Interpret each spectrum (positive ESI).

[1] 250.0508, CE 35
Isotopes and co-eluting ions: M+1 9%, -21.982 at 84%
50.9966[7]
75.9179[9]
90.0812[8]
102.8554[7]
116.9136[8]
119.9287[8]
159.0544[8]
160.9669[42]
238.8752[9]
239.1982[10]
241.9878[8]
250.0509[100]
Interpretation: Reads as inorganic or metal-containing ion. Estimated probability 0.65. Observed at 280 s.

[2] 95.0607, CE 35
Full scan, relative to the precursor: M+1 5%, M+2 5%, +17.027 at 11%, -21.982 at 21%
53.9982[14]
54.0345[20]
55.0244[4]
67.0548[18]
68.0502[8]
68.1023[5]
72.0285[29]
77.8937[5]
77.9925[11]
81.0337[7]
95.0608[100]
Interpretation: Neutral losses: HCN to 68.0502. Small ions: 68.0502 C4H6N+, 67.0548 C5H7+. No confident formula. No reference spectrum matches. Observed at 258 s.

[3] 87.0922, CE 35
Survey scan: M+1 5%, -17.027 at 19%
70.0658[100] "C4H8N+ loss of NH3"
87.0922[26] "C4H11N2+ precursor"
Interpretation: Likely formula C4H10N2 ([M+H]+, ion C4H11N2+). Estimated probability 0.85. Observed at 290 s.
Chance of each structure for C4H10N2 [M+H]+: 2-methylprop-1-ene-1,1-diamine, CC(C)=C(N)N 0.11; 1-imino-2-methylpropan-2-amine, CC(C)(N)C=N 0.04; but-3-ene-1,1-diamine, C=CCC(N)N 0.04; 2-(methylideneamino)propan-2-amine, C=NC(C)(C)N 0.04; pyrrolidin-3-amine, NC1CCNC1 0.03; other 0.74

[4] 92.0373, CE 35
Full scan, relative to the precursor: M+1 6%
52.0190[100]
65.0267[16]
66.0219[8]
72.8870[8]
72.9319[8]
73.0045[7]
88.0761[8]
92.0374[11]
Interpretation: Neutral losses: HCN to 65.0267. No confident formula. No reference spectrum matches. Observed at 272 s.

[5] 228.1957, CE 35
55.0550[9] "C4H7+"
57.0708[7] "C4H9+"
67.0550[33] "C5H7+"
69.0705[11] "C5H9+"
71.0498[14] "C4H7O+"
76.0198[7]
81.0704[35] "C6H9+"
83.0861[29] "C6H11+"
93.0704[8] "C7H9+"
95.0497[39] "C6H7O+"
95.0860[94] "C7H11+"
96.0815[30] "C6H10N+"
97.0654[7] "C6H9O+"
97.1017[23] "C7H13+"
105.0451[11]
109.1014[41] "C8H13+"
114.0915[21] "C6H12NO+"
119.0858[10] "C9H11+"
125.0060[8]
128.9535[9]
141.0005[100]
151.1486[10] "C11H19+ loss of C2H7NO2"
170.0269[69]
172.0431[7]
175.1482[40] "C13H19+ loss of 2 H2O + NH3"
193.1589[29] "C13H21O+ loss of H2O + NH3"
210.1124[27]
228.1954[17] "C13H26NO2+ precursor"
Interpretation: Likely formula C13H25NO2 ([M+H]+, ion C13H26NO2+). Estimated probability 0.72. The spectrum may be mixed. Observed at 289 s.
Chance of each structure for C13H25NO2 [M+H]+: 13-aminotridec-8-enoic acid, NCCCCC=CCCCCCCC(=O)O 0.33; other 0.67

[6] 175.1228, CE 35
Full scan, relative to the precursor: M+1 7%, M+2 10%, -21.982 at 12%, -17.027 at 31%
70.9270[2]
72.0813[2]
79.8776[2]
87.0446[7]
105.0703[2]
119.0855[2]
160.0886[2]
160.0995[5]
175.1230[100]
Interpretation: Ion formula probably C11H15N2+. Observed at 287 s.

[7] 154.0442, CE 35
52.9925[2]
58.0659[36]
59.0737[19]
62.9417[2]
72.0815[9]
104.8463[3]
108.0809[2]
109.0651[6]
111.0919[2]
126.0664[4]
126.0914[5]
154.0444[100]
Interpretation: Small ions: 109.0651 C7H9O+. No confident formula. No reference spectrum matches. The spectrum may be mixed. Observed at 268 s.

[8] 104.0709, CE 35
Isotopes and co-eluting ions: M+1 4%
50.0321[4]
57.0342[37] "C3H5O+ loss of CH5NO"
58.0658[17] "C3H8N+ loss of CH2O2"
60.0815[7] "C3H10N+ loss of CO2"
61.9025[6]
62.9298[7]
72.0451[6] "C3H6NO+ loss of CH4O"
86.0606[96] "C4H8NO+ loss of H2O"
94.8729[5]
104.0709[100] "C4H10NO2+ precursor"
Interpretation: Likely 3-aminoisobutanoic acid, CC(CN)C(=O)O (C4H9NO2, [M+H]+). Estimated probability 0.78. Observed at 277 s.
Chance of each structure for C4H9NO2 [M+H]+: 3-aminoisobutanoic acid, CC(CN)C(=O)O 0.78; other 0.22

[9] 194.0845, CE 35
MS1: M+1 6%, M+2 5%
58.0659[3] "C3H8N+"
71.0736[8]
72.0815[70] "C4H10N+"
123.0112[19] "C3H7O3S+ loss of C4H9N"
135.0440[10]
141.0216[4]
147.0804[12]
194.0845[100] "C7H16NO3S+ precursor"
Interpretation: Ion formula probably C7H16NO3S+. Estimated probability 0.77. Observed at 279 s.

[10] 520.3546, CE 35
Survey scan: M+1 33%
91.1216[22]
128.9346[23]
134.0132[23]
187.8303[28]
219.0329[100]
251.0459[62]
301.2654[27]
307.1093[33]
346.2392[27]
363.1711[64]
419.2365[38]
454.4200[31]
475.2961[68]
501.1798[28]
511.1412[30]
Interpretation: Ion formula probably C30H51NO4P+. A better scan would help confirm this. Observed at 281 s.

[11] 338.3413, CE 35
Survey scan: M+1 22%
55.0550[8] "C4H7+"
57.0706[17] "C4H9+"
67.0549[5] "C5H7+"
69.0706[27] "C5H9+"
71.0862[15] "C5H11+"
81.0705[16] "C6H9+"
83.0861[28] "C6H11+"
85.1018[6] "C6H13+"
86.0605[4] "C4H8NO+"
93.0704[6] "C7H9+"
95.0860[17] "C7H11+"
97.0652[8] "C6H9O+"
97.1016[28] "C7H13+"
100.0761[9] "C5H10NO+"
107.0859[6] "C8H11+"
109.1015[9] "C8H13+"
111.0809[6] "C7H11O+"
111.1171[12] "C8H15+"
114.0916[11] "C6H12NO+"
121.1014[10] "C9H13+"
123.1170[7] "C9H15+"
125.1328[4] "C9H17+"
128.1071[6] "C7H14NO+"
135.1169[12] "C10H15+"
149.1325[8] "C11H17+"
303.3043[15]
321.3150[26]
338.3415[100] "C22H44NO+ precursor"
Interpretation: Likely formula C22H43NO ([M+H]+, ion C22H44NO+). Estimated probability 0.95. Observed at 267 s.

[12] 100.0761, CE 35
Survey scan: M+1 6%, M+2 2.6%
55.0550[1] "C4H7+ loss of CH3NO"
57.0707[1] "C4H9+ loss of HNCO"
58.0295[2] "C2H4NO+ loss of C3H6"
69.0342[2] "C4H5O+ loss of CH5N"
69.8959[1]
70.0660[1] "C4H8N+ loss of CH2O"
72.0451[6] "C3H6NO+ loss of C2H4"
72.0815[1] "C4H10N+ loss of CO"
82.0657[1] "C5H8N+ loss of H2O"
83.0246[1]
83.0497[1] "C5H7O+ loss of NH3"
83.0861[3]
100.0761[100] "C5H10NO+ precursor"
Interpretation: Likely formula C5H9NO ([M+H]+, ion C5H10NO+). Estimated probability 0.87. Observed at 292 s.
Chance of each structure for C5H9NO [M+H]+: Butyl isocyanate, CCCCN=C=O 0.17; 4-ethylazetidin-2-one, CCC1CC(=O)N1 0.07; other 0.76

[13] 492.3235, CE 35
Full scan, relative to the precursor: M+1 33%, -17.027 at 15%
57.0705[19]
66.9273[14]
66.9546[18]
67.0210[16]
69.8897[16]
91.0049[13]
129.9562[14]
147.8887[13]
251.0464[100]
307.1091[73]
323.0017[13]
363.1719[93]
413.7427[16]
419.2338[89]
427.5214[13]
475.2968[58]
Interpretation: Likely formula C28H43O4P ([M+NH4]+, ion C28H47NO4P+). Observed at 289 s.

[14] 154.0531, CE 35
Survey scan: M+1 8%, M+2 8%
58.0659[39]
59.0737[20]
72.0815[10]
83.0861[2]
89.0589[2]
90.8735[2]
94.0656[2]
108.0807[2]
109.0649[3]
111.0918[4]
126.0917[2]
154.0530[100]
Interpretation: Small ions: 72.0815 C4H10N+. No confident formula. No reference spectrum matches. Observed at 274 s.

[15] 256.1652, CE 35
55.0551[16] "C4H7+"
57.0706[28] "C4H9+"
59.8984[18]
62.0792[17]
69.0706[24] "C5H9+"
74.0604[20] "C3H8NO+"
83.1097[17]
88.0761[44] "C4H10NO+"
95.0862[18] "C7H11+"
100.0760[57] "C5H10NO+"
102.0917[19] "C5H12NO+"
111.0443[36] "C6H7O2+"
111.0919[21] "C6H11N2+"
112.0759[100] "C6H10NO+"
128.0705[93] "C6H10NO2+"
129.1026[90] "C6H13N2O+"
145.0973[80] "C6H13N2O2+"
153.8134[18]
166.9748[22]
174.7939[16]
184.8377[17]
226.8707[20]
Interpretation: Ion formula probably C12H22N3O3+. Estimated probability 0.68. The spectrum may be mixed. Observed at 263 s.

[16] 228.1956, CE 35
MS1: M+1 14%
55.0550[13] "C4H7+"
67.0550[30] "C5H7+"
69.0706[35] "C5H9+"
71.0499[16] "C4H7O+"
81.0705[41] "C6H9+"
83.0861[39] "C6H11+"
93.0703[14] "C7H9+"
95.0496[31] "C6H7O+"
95.0860[100] "C7H11+"
96.0812[63] "C6H10N+"
97.0288[16] "C5H5O2+"
97.1015[23] "C7H13+"
109.1015[57] "C8H13+"
111.0806[10] "C7H11O+"
114.0916[46] "C6H12NO+"
119.0859[10] "C9H11+"
128.9536[14]
133.1013[17] "C10H13+ loss of C3H13NO2"
141.0004[74]
151.1485[17] "C11H19+ loss of C2H7NO2"
170.0269[47]
175.1482[64] "C13H19+ loss of 2 H2O + NH3"
182.1177[15]
183.1217[11]
193.1587[42] "C13H21O+ loss of H2O + NH3"
210.1122[57]
211.1160[17]
228.1958[23] "C13H26NO2+ precursor"
Interpretation: Likely formula C13H25NO2 ([M+H]+, ion C13H26NO2+). Estimated probability 0.71. Observed at 265 s.
Chance of each structure for C13H25NO2 [M+H]+: 13-aminotridec-8-enoic acid, NCCCCC=CCCCCCCC(=O)O 0.33; other 0.67

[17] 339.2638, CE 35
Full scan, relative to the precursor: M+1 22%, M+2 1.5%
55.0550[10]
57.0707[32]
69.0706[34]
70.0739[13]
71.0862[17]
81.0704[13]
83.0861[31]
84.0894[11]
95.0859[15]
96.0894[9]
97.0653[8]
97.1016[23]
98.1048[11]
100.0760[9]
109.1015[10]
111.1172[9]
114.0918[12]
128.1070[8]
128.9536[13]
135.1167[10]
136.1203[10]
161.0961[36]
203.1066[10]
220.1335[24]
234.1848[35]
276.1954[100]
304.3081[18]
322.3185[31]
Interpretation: Small ions: 128.1070 C7H14NO+, 114.0918 C6H12NO+, 111.1172 C8H15+, 109.1015 C8H13+, 100.0760 C5H10NO+, 97.1016 C7H13+, 97.0653 C6H9O+, 95.0859 C7H11+, 83.0861 C6H11+, 81.0704 C6H9+, 71.0862 C5H11+. No confident formula. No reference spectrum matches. Observed at 264 s.

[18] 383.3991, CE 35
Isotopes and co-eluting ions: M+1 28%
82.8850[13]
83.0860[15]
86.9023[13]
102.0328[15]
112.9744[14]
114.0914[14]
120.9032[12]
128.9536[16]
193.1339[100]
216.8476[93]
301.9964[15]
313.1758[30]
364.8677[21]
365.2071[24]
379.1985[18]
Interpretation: Small ions: 114.0914 C6H12NO+, 83.0860 C6H11+. No confident formula. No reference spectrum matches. Observed at 260 s.

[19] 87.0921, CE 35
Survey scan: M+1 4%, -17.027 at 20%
70.0658[100] "C4H8N+ loss of NH3"
87.0923[26] "C4H11N2+ precursor"
Interpretation: Likely formula C4H10N2 ([M+H]+, ion C4H11N2+). Estimated probability 0.85. Observed at 259 s.
Chance of each structure for C4H10N2 [M+H]+: 2-methylprop-1-ene-1,1-diamine, CC(C)=C(N)N 0.11; 1-imino-2-methylpropan-2-amine, CC(C)(N)C=N 0.04; but-3-ene-1,1-diamine, C=CCC(N)N 0.04; 2-(methylideneamino)propan-2-amine, C=NC(C)(C)N 0.04; pyrrolidin-3-amine, NC1CCNC1 0.03; other 0.74

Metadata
Mass spectrometer: Q Exactive
Preparation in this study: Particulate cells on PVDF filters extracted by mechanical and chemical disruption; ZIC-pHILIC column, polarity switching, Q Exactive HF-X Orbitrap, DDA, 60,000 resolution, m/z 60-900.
Material: marine particulate matter on filter
Time: 0 hours
Method: HILIC positive mode DDA
Setting: Puget Sound seawater, 8 m depth, summer
Treatment: unamended control (no labelled homarine)
Latitude and longitude as deposited: 48.15 N, 123.01 W
Data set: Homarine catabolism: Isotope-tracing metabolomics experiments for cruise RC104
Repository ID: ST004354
